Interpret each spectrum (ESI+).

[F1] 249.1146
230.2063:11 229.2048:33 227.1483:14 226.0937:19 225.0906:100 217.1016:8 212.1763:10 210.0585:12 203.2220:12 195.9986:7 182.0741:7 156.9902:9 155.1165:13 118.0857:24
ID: Formula: undetermined. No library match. RT 143 s.

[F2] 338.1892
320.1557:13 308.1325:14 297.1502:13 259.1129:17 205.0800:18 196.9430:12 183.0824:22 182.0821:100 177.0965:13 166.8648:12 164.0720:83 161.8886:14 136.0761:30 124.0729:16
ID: By mass alone: 136.0761 C8H10NO+. Formula: undetermined. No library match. RT 185 s.

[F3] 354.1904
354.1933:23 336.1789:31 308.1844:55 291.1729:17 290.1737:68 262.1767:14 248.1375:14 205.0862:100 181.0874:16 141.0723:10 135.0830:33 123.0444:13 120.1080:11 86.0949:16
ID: Composition C18H28NO6+; not identified further. RT 194 s.

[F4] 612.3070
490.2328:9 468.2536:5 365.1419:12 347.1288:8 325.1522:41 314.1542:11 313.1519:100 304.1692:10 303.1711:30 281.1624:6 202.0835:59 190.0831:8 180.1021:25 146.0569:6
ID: Formula candidates: C36H42N3O6+ (score 0.14, explains 92%). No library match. RT 282 s.

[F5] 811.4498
811.4608:25 635.4166:15[C36H59O9+] 442.3774:18 441.3733:100[C30H49O2+] 424.3676:15 423.3617:85[C30H47O+] 353.0677:19 335.0616:20[C12H15O11+] 317.0522:17 247.2046:18 203.1814:17 159.0287:21[C6H7O5+] 141.0177:55[C6H5O4+] 85.0278:14[C4H5O2+]
ID: Tentative composition C42H67O15+. RT 284 s.
Possible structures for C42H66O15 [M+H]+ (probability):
- CC1(C)CC(O)C2(C)CCC3(C)C(=CCC4C5(C)CCC(OC6OC(C(=O)O)C(O)C(O)C6OC6OC(C(=O)O)C(O)C(O)C6O)C(C)(CO)C5CCC43C)C2C1, p=0.20
- other, p=0.80

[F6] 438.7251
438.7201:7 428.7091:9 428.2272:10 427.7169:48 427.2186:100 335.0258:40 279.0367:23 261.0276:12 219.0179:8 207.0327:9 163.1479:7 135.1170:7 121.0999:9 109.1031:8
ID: By mass alone: 163.1479 C12H19+, 135.1170 C10H15+. Formula: undetermined. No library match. RT 286 s.

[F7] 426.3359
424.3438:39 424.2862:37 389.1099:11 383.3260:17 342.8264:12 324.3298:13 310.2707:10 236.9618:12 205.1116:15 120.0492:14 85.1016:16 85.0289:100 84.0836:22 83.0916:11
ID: By mass alone: 85.1016 C6H13+, 85.0289 C4H5O2+. Formula: undetermined. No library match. RT 403 s.

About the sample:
Organism or sample type: Homo sapiens
Acquired on: impact
Time: day 12
Extract: ethanol-water (9:1)
Method: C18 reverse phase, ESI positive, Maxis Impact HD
Material: feces
Clinical group: healthy
Study: Malawi Legume Study
Keywords: Stool, metabolomics
Repository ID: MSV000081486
